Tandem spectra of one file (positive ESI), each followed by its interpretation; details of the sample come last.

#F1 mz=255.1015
69.070 [4]  79.055 [3]  81.070 [26] [C6H9+]  83.086 [4]  93.070 [15] [C7H9+]
95.049 [4]  95.086 [9]  105.034 [66] [C7H5O+ benzoyl]  105.070 [9] [C8H9+]  107.086 [12] [C8H11+]
109.101 [6]  119.086 [5] [C9H11+]  121.101 [7]  131.086 [6] [C10H11+]  133.101 [7]
135.117 [5]  145.101 [15]  147.117 [15]  149.133 [5]  159.117 [18]
161.133 [13]  173.133 [12]  177.055 [11] [C10H9O3+ (*C(=O)c1cccc(C(C)C(=O)O)c1)]  194.073 [5]  199.149 [4]
209.096 [100] [C15H13O+ (CH2O2 lost)]  210.100 [6]  255.102 [15] [precursor]
Interpretation: [M+H]+ of C16H14O3, probably Ketoprofen, CC(C(=O)O)c1cccc(C(=O)c2ccccc2)c1. Class: Benzene and substituted derivatives. Estimated probability 0.70. Retention time: 288 s.
Structure candidates for C16H14O3 [M+H]+, most likely first: Ketoprofen, CC(C(=O)O)c1cccc(C(=O)c2ccccc2)c1, p=0.70; other, p=0.30

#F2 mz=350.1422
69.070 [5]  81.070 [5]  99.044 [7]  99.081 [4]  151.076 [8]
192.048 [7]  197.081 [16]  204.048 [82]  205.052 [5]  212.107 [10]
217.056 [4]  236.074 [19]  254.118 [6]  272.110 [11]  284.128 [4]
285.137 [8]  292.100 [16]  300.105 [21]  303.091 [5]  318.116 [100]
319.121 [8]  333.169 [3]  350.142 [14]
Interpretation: Tentative formulas, best first: C18H24NO4S+ 0.82. If right, neutral C18H23NO4S, [M+H]+. Assuming C18H24NO4S+: main product ions: 318.116 C17H20NO3S+, 300.105 C17H18NO2S+, 292.100 C15H18NO3S+, 284.128 C17H18NO3+, 272.110 C16H18NOS+, 254.118 C16H16NO2+, 236.074 C12H14NO2S+, 212.107 C14H14NO+, 204.048 C11H10NOS+, 197.081 C10H13O4+, 192.048 C10H10NOS+, 151.076 C9H11O2+, 99.081 C6H11O+, 99.044 C5H7O2+, 81.070 C6H9+, 69.070 C5H9+. Neutral losses: CH4O to 318.116. Retention time: 288 s.

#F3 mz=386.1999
67.055 [12] [C5H7+]  76.022 [8] [C2H6NS+]  79.055 [8] [C6H7+]  81.070 [17] [C6H9+]  84.045 [25] [C4H6NO+]
88.040 [10] [C3H6NO2+]  93.070 [8] [C7H9+]  95.049 [6] [C6H7O+]  95.086 [6] [C7H11+]  107.086 [13] [C8H11+]
109.101 [3]  118.032 [9] [C4H8NOS+]  121.101 [12] [C9H13+]  122.027 [24] [C3H8NO2S+]  123.117 [13] [C9H15+]
130.050 [100] [C5H8NO3+]  131.086 [4]  146.027 [7] [C5H8NO2S+]  163.148 [6] [C12H19+]  164.038 [10] [C5H10NO3S+]
187.148 [7] [C14H19+]  205.159 [11] [C14H21O+]  221.136 [4]
Interpretation: Likely formula C19H31NO5S ([M+H]+, ion C19H32NO5S+). Class: Carboxylic acids and derivatives. Estimated probability 0.80. Retention time: 288 s.

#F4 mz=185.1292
83.086 [5] [C6H11+]  84.960 [9]  98.060 [6] [C5H8NO+ (C4H9NO lost)]  100.076 [7] [C5H10NO+ (C4H7NO lost)]  107.086 [4]
125.108 [25] [C7H13N2+ (C2H4O2 lost)]  126.092 [100] [C7H12NO+ (C2H5NO lost)]  143.118 [14] [C7H15N2O+ (C2H2O lost)]  185.129 [19] [precursor]
Interpretation: Likely formula C9H16N2O2 ([M+H]+, ion C9H17N2O2+). Estimated probability 0.87. Retention time: 289 s.
Structure candidates for C9H16N2O2 [M+H]+, most likely first: N-[3-(2-oxopyrrolidin-1-yl)propyl]acetamide, CC(=O)NCCCN1CCCC1=O, p=0.43; other, p=0.57

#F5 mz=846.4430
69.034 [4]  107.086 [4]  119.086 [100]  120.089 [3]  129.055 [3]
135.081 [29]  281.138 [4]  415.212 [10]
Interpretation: Small ions: 135.081 C9H11O+, 119.086 C9H11+. Retention time: 290 s.

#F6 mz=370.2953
60.081 [13] [C3H10N+]  85.029 [100] [C4H5O2+]  144.102 [3]  311.221 [5] [C18H31O4+ (C3H9N lost)]  370.296 [39] [precursor]
Interpretation: Likely formula C21H40NO4 ([M]+, ion C21H40NO4+). Class: Fatty Acyls. Estimated probability 0.89. Retention time: 292 s.

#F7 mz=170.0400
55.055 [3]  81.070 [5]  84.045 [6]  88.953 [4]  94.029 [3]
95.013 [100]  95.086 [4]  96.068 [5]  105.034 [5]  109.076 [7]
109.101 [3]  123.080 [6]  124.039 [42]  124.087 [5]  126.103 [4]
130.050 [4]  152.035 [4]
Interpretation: Small ions: 95.013 C5H3O2+, 84.045 C4H6NO+. Retention time: 293 s.

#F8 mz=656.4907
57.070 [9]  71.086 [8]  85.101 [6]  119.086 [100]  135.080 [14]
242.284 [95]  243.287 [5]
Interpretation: Tentative formulas, best first: C40H66NO6+ 0.31; C37H70NO6S+ 0.15. Small ions: 119.086 C9H11+, 85.101 C6H13+, 71.086 C5H11+, 57.070 C4H9+. Retention time: 293 s.

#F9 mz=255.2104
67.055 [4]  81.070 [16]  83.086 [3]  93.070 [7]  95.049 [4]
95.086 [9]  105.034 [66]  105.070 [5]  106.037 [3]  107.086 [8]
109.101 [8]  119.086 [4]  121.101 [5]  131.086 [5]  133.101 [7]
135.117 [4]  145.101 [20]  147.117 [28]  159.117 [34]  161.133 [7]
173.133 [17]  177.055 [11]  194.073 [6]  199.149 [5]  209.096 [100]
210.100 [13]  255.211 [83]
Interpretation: Best ion formula, uncertain: C19H27+. Retention time: 294 s.

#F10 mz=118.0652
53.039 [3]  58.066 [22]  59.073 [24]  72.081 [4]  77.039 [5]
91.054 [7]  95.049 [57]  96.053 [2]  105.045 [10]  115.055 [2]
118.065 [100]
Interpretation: The ion is C8H8N+. Retention time: 294 s.

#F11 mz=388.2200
67.055 [18] [C5H7+]  69.070 [15] [C5H9+]  76.022 [64]  81.070 [32] [C6H9+]  83.086 [13] [C6H11+]
84.045 [17] [C4H6NO+]  88.040 [13] [C3H6NO2+]  89.060 [9] [C4H9O2+]  93.070 [14] [C7H9+]  95.086 [43] [C7H11+]
97.101 [14] [C7H13+]  107.086 [15] [C8H11+]  109.101 [25] [C8H13+]  118.032 [100]  119.086 [11] [C9H11+]
121.102 [11] [C9H13+]  122.027 [19]  123.117 [12] [C9H15+]  125.096 [19] [C8H13O+]  130.050 [72] [C5H8NO3+]
133.102 [12] [C10H13+]  146.027 [95]  147.117 [9] [C11H15+]  189.164 [19]  199.151 [9]
207.175 [33]  282.189 [23]  342.210 [15]
Interpretation: Best ion formula, uncertain: C16H30N5O6+. This spectrum alone may not be enough to confirm it. Estimated probability 0.54. Retention time: 296 s.
Structure candidates for C16H29N5O6 [M+H]+, most likely first: Gln-Gln-Leu, CC(C)CC(NC(=O)C(CCC(N)=O)NC(=O)C(N)CCC(N)=O)C(=O)O, p=0.13; Gln-Gln-Ile, CCC(C)C(NC(=O)C(CCC(N)=O)NC(=O)C(N)CCC(N)=O)C(=O)O, p=0.07; other, p=0.80

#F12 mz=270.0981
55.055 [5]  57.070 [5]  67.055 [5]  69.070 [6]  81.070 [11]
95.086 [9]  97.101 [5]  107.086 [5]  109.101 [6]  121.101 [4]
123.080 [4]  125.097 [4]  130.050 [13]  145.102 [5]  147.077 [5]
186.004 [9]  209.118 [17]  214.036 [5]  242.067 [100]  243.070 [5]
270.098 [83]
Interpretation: Tentative formulas, best first: C12H16NO6+ 0.48. Neutral losses: C2H4 to 242.067. Small ions: 147.077 C5H11N2O3+, 130.050 C5H8NO3+, 109.101 C8H13+, 107.086 C8H11+, 97.101 C7H13+, 95.086 C7H11+, 81.070 C6H9+, 69.070 C5H9+, 67.055 C5H7+. Retention time: 297 s.

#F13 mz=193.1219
58.066 [13]  69.070 [12] [C5H9+]  76.040 [8]  91.054 [38] [C7H7+]  93.070 [10] [C7H9+]
105.034 [37] [C7H5O+ (C5H12O lost)]  105.070 [33] [C8H9+ (C4H8O2 lost)]  107.049 [8] [C7H7O+ (C5H10O lost)]  107.086 [8] [C8H11+ (C4H6O2 lost)]  107.960 [14]
119.049 [50] [C8H7O+ (C4H10O lost)]  119.086 [17] [C9H11+ (C3H6O2 lost)]  128.107 [48]  133.065 [35] [C9H9O+ (C3H8O lost)]  133.101 [84] [C10H13+ (C2H4O2 lost)]
135.044 [43] [C8H7O2+ (C4H10 lost)]  135.080 [13] [C9H11O+ (C3H6O lost)]  146.060 [100]  146.096 [17]  147.064 [25]
147.117 [35] [C11H15+ (CH2O2 lost)]  151.112 [7] [C10H15O+ (C2H2O lost)]  152.071 [9]  162.055 [10]  165.018 [10]
174.055 [10]  175.112 [26] [C12H15O+ (H2O lost)]  193.122 [30] [precursor]
Interpretation: The ion is C12H17O2+. Estimated probability 0.99. Retention time: 297 s.

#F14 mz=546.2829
55.055 [8] [C4H7+]  57.034 [9] [C3H5O+]  67.055 [31] [C5H7+]  69.070 [15] [C5H9+]  79.055 [25] [C6H7+]
81.070 [34] [C6H9+]  88.039 [16] [C3H6NO2+]  91.054 [31] [C7H7+]  93.070 [29] [C7H9+]  95.086 [30] [C7H11+]
97.065 [10] [C6H9O+]  105.070 [23] [C8H9+]  107.086 [18] [C8H11+]  109.101 [11] [C8H13+]  117.070 [12] [C9H9+]
119.086 [32] [C9H11+]  121.101 [18] [C9H13+]  129.055 [21] [C6H9O3+]  131.086 [14] [C10H11+]  133.101 [19] [C10H13+]
145.101 [8] [C11H13+]  147.117 [11] [C11H15+]  157.101 [10] [C12H13+]  171.117 [9] [C13H15+]  203.180 [22] [C15H23+]
269.227 [12] [C20H29+]  361.274 [100] [C23H37O3+]  362.278 [8]
Interpretation: A weak lead: LPS 20:4, C26H44NO9P, [M+H]+. Estimated probability 0.54. Retention time: 297 s.

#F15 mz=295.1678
69.070 [4] [C5H9+]  71.086 [4]  81.070 [5] [C6H9+]  91.054 [100] [C7H7+]  93.070 [4] [C7H9+]
95.086 [5] [C7H11+]  105.034 [18] [C7H5O+]  105.070 [7] [C8H9+]  109.101 [4]  117.070 [20] [C9H9+]
119.086 [11] [C9H11+]  129.070 [40] [C10H9+]  131.086 [15] [C10H11+]  133.065 [15] [C9H9O+]  141.070 [7] [C11H9+]
145.066 [6] [C10H9O+]  147.081 [4]  157.102 [4]  159.081 [4] [C11H11O+]  167.086 [8] [C13H11+]
205.101 [4]  215.050 [5]  216.093 [4]  217.102 [7] [C17H13+ (C3H10O2 lost)]  219.117 [22] [C17H15+ (C3H8O2 lost)]
235.112 [6] [C17H15O+ (C3H8O lost)]  245.132 [10] [C19H17+ (CH6O2 lost)]  263.143 [7] [C19H19O+ (CH4O lost)]
Interpretation: Best ion formula, uncertain: C20H23O2+. Estimated probability 0.74. Retention time: 298 s.

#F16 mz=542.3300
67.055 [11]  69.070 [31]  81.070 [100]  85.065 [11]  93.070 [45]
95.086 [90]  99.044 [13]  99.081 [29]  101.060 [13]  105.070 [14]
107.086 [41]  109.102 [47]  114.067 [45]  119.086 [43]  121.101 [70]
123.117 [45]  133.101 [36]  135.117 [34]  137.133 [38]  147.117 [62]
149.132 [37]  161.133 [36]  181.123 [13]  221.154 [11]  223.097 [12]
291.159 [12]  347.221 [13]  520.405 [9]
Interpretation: Tentative formulas, best first: C32H48NO4S+ 0.34; C28H48NO9+ 0.13. Small ions: 161.133 C12H17+, 149.132 C11H17+, 147.117 C11H15+, 137.133 C10H17+, 135.117 C10H15+, 133.101 C10H13+, 123.117 C9H15+, 121.101 C9H13+, 119.086 C9H11+, 109.102 C8H13+, 107.086 C8H11+, 105.070 C8H9+, 101.060 C5H9O2+, 99.081 C6H11O+, 99.044 C5H7O2+, 95.086 C7H11+, 93.070 C7H9+, 85.065 C5H9O+, 81.070 C6H9+, 69.070 C5H9+, 67.055 C5H7+. Retention time: 298 s.

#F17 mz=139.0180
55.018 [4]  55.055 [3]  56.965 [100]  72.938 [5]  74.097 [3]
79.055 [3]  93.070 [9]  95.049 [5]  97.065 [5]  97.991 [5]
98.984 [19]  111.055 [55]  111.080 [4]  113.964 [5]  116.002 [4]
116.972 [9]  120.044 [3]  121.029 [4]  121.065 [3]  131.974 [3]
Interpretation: Likely calcium adduct ion: CaC4H7N2O+. Estimated probability 0.79. Retention time: 298 s.

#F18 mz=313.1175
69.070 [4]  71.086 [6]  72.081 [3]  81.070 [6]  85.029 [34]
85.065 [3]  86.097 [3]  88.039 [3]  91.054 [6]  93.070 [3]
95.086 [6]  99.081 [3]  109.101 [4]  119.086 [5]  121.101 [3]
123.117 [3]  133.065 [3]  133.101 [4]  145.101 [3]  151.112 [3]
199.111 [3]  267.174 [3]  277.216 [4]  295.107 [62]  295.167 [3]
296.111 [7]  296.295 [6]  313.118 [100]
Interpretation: Tentative formulas, best first: C17H17N2O4+ 0.71. If right, neutral C17H16N2O4, [M+H]+. Assuming C17H17N2O4+: fragment formulas: 295.107 C17H15N2O3+, 199.111 C14H15O+, 145.101 C11H13+, 133.101 C10H13+, 133.065 C9H9O+, 121.101 C9H13+, 119.086 C9H11+, 99.081 C6H11O+, 95.086 C7H11+, 93.070 C7H9+, 91.054 C7H7+, 88.039 C3H6NO2+, 85.065 C5H9O+, 85.029 C4H5O2+, 81.070 C6H9+, 72.081 C4H10N+, 71.086 C5H11+, 69.070 C5H9+. Neutral losses: H2O to 295.107. Retention time: 299 s.

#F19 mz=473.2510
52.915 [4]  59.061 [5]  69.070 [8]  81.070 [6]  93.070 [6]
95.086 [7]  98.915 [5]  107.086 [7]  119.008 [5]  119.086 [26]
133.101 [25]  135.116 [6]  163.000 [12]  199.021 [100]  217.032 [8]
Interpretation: Tentative formulas, best first: C23H41N2O4S2+ 0.70. If right, neutral C23H40N2O4S2, [M+H]+. Assuming C23H41N2O4S2+: fragments: 163.000 C4H7N2OS2+, 135.116 C10H15+, 133.101 C10H13+, 119.086 C9H11+, 119.008 C2H3N2O4+, 107.086 C8H11+, 95.086 C7H11+, 93.070 C7H9+, 81.070 C6H9+, 69.070 C5H9+, 59.061 C2H7N2+. Retention time: 300 s.

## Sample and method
Organism: Homo sapiens
MS platform: Q Exactive
Sample: material: urine; clinical group: healthy; extract: methanol; method: C18 positive ESI, Q Exactive
Project: Amerindians UrbanizationGradient
Tags: feces, urine, skin, urban
